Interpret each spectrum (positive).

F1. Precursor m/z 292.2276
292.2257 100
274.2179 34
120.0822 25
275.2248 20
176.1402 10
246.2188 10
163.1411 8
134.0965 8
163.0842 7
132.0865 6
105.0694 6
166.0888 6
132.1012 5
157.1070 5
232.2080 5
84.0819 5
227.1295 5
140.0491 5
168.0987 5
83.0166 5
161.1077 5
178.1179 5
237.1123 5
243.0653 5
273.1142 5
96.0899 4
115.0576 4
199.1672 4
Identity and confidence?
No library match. Formula candidates: C18H30NO2+ (score 0.92, explains 39%). Top candidate: [M+H]+ of C18H29NO2. Under C18H30NO2+: peaks explained: 274.2179 C18H28NO+, 232.2080 C16H26N+, 134.0965 C9H12N+, 120.0822 C8H10N+, 84.0819 C5H10N+. Neutral losses: H2O to 274.2179, C2H4O2 to 232.2080. Retention 3.1 min.

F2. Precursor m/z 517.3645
517.3643 100 C30H49N2O5+ precursor
84.0822 15 C5H10N+
147.1148 10
472.3427 7 C29H46NO4+ loss of CH3NO
130.0872 7 C6H12NO2+
145.1017 4 C11H13+
473.1877 3
213.1644 3 C16H21+
447.3009 3
199.1489 3 C15H19+
307.2426 3 C23H31+
325.2573 3
454.3315 3
159.1195 3
85.0864 3
133.0996 2
119.0867 2 C9H11+
157.1043 2
131.0851 2
515.2913 2
197.1353 2
132.0674 2
326.2565 2
128.0678 2
211.1505 2 C16H19+
353.2521 2
171.1188 1 C13H15+
124.0771 1 C7H10NO+
Annotation?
Best ion formula, uncertain: C30H49N2O5+. Retention 3.2 min.
Candidates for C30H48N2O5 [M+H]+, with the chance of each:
CC12CCC(O)CC1CC(O)C1C2CCC23CC2(C2CC2CC(=O)NC(CCCCN)C(=O)O)CCC13: 0.14
CC(CCC(=O)NC(CCCCN)C(=O)O)C1CCC2C3C(=O)CC4CC(=O)CCC4(C)C3CCC12C (in silico): 0.05
not listed: 0.81

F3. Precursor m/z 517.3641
517.3636 100 C30H49N2O5+ precursor
84.0811 24 C5H10N+
147.1160 15
130.0867 14 C6H12NO2+
447.2970 12
472.3458 11 C29H46NO4+ loss of CH3NO
131.0707 7 C6H11O3+
473.1829 6
145.1024 6 C11H13+
471.1674 6
309.2600 5 C23H33+
197.1342 5 C15H17+
325.2554 5 C23H33O+ loss of C7H16N2O4
185.1333 5 C14H17+
353.2482 5 C24H33O2+ loss of C6H16N2O3
133.0875 5
515.2827 5
133.1003 5
159.1189 5
143.0857 5 C11H11+
335.2299 4
339.1256 4
173.1330 3 C13H17+
132.0706 3
515.2281 3
187.1458 3 C9H19N2O2+
137.0607 3 C8H9O2+
473.3539 3 C29H47NO4+•
Which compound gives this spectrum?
Best ion formula, uncertain: C30H49N2O5+. Retention 3.2 min.

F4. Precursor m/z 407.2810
371.2596 100 C24H35O3+ loss of 2 H2O
353.2468 91
389.2671 89
325.2533 69 C23H33O+ loss of CH6O4
145.1011 38 C11H13+
335.2386 34 C24H31O+ loss of H8O4
307.2415 33
199.1484 31 C15H19+
390.2694 26
343.2638 25 C23H35O2+ loss of CH2O2 + H2O
197.1334 22 C15H17+
119.0852 21
143.0856 20 C11H11+
133.1021 18 C10H13+
147.1172 18 C11H15+
372.2689 18 C24H36O3+•
93.0710 17 C7H9+
213.1641 17 C16H21+ loss of C8H18O5
369.2409 17
326.2584 17
185.1307 16
131.0850 16
161.1362 16
351.2351 15
109.0996 15
172.1249 14 C13H16+•
387.2558 14
171.1174 14 C13H15+
Which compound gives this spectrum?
[M+H]+ of C24H38O5; probably 3-alpha-7-beta-12-keto, CC(CCC(=O)O)C1CCC2C3C(O)CC4CC(O)CCC4(C)C3CC(=O)C12C or a near isomer. Class: Steroids and steroid derivatives. Retention 3.2 min.
Candidates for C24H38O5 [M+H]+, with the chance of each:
3-alpha-7-beta-12-keto, CC(CCC(=O)O)C1CCC2C3C(O)CC4CC(O)CCC4(C)C3CC(=O)C12C: 0.24
CC(CCC(=O)O)C1CCC2C3C(=O)CC4CC(O)CCC4(C)C3C(O)CC12C: 0.09
3alpha,12beta-Dihydroxy-11-oxo-5beta-cholan-24-oic Acid, CC(CCC(=O)O)C1CCC2C3CCC4CC(O)CCC4(C)C3C(=O)C(O)C12C: 0.08
CC(CCC(=O)O)C1CC(=O)C2C3CCC4CC(O)CCC4(C)C3CC(O)C12C: 0.03
not listed: 0.56

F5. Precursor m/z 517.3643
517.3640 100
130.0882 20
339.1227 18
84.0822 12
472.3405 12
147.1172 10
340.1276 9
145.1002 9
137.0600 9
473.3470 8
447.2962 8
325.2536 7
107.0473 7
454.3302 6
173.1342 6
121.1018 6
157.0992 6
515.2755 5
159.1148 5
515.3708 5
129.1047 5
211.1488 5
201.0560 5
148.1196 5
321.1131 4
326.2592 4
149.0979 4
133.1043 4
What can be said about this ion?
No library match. No confident formula. Small ions: 173.1342 C13H17+, 147.1172 C11H15+, 121.1018 C9H13+. Retention 3.2 min.

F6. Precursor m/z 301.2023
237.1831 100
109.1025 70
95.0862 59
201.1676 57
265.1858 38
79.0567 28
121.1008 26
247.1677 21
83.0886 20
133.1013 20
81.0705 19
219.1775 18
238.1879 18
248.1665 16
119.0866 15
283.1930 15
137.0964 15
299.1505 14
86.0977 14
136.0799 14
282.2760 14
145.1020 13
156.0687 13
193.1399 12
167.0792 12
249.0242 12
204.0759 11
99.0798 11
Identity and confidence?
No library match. No confident formula. Neutral losses: H2O to 283.1930. Small ions: 109.1025 C8H13+, 95.0862 C7H11+, 86.0977 C5H12N+, 81.0705 C6H9+. Retention 3.2 min.

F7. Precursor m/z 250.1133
182.0509 100 C6H8N5S+ loss of C5H8
250.1152 68 C11H16N5S+ precursor
165.0252 14
135.0509 9
104.1081 9
146.0533 8
190.0690 8
175.1202 7
154.1609 7
219.0943 7
223.1095 7
107.0877 7
188.0721 6
233.1032 6
165.0749 5
182.0085 5
134.0461 4 C5H4N5+ loss of C6H12S
173.9625 3
What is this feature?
Likely formula C11H15N5S ([M+H]+, ion C11H16N5S+). Class: Imidazopyrimidines. A better scan would help confirm this. Retention 3.2 min.
Candidates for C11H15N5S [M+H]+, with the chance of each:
N-(3-methylbut-2-enyl)-2-methylsulfanyl-7H-purin-6-amine, CSc1nc(NCC=C(C)C)c2[nH]cnc2n1: 0.28
not listed: 0.72

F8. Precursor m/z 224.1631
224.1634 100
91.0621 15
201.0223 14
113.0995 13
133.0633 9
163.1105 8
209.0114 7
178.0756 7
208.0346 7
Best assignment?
Best ion formula, uncertain: C11H23NNaO2+. This ion alone may not settle the call. Retention 3.3 min.

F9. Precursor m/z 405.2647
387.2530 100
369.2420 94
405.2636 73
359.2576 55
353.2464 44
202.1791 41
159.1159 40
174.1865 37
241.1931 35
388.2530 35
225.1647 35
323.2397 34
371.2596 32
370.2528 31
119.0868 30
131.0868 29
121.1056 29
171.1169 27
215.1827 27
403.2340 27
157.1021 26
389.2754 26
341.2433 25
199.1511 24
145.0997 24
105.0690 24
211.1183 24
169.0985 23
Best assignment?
Ion formula C24H37O5+; adduct and structure open. Retention 3.3 min.

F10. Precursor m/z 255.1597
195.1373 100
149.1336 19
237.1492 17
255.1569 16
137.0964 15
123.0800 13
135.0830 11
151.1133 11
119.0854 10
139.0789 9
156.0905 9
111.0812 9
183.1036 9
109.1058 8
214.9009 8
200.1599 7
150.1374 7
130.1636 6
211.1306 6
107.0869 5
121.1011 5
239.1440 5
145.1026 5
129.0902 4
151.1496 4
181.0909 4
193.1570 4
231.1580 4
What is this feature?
Best ion formula, uncertain: C14H23O4+. Retention 3.3 min.

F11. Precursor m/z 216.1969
216.1969 100 C12H26NO2+ precursor
174.1862 94 C10H24NO+ loss of C2H2O
198.1833 15
156.1747 9 C10H22N+ loss of C2H4O2
170.1944 4
87.0449 4 C4H7O2+ loss of C8H19N
Annotation?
Likely formula C12H25NO2 ([M+H]+, ion C12H26NO2+). A better scan would help confirm this. Retention 3.3 min.
Candidates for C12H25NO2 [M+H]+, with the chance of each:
CC(=O)NCCCCCCCCCCO (in silico): 0.12
CCCCCCCCN(CCO)C(C)=O (in silico): 0.03
not listed: 0.85

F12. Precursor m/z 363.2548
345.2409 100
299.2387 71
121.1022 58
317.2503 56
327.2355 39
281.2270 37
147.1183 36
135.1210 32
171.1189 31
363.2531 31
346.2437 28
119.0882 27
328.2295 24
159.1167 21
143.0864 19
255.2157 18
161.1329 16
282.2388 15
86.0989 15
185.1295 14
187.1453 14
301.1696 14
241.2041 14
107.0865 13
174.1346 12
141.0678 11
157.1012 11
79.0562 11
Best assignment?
Ion formula C22H35O4+; adduct and structure open. Retention 3.3 min.

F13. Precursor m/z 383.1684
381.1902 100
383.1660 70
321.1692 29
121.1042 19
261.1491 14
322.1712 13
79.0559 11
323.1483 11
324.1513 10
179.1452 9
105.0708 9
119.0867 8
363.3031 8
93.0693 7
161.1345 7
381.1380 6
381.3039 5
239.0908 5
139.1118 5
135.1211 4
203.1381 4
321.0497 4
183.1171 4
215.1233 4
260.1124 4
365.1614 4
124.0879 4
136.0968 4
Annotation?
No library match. No confident formula. Neutral losses: C2H4O2 to 323.1483. Small ions: 119.0867 C9H11+, 105.0708 C8H9+. Retention 3.3 min.

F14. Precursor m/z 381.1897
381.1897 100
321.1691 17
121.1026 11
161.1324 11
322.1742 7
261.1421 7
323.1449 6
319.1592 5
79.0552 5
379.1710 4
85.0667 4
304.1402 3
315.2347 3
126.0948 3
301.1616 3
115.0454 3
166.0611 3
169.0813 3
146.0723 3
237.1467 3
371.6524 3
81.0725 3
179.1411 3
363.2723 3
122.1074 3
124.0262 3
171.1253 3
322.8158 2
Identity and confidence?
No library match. No confident formula. Neutral losses: C2H4O2 to 321.1691. Small ions: 121.1026 C9H13+, 79.0552 C6H7+. Retention 3.3 min.

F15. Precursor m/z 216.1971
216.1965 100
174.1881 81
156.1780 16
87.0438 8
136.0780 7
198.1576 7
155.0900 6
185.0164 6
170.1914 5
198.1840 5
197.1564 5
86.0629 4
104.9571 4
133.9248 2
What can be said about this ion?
Ion formula C12H26NO2+; adduct and structure open. A better scan would help confirm this. Retention 3.4 min.

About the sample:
Species: Homo sapiens
MS platform: maXis
Preparation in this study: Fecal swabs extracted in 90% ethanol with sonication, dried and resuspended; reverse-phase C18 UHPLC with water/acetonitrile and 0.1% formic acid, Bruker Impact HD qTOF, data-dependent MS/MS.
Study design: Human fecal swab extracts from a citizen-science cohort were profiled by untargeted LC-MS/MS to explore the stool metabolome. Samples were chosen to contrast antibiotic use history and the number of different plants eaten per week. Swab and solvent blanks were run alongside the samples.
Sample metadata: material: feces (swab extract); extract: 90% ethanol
Data set: AMG 500 09202016
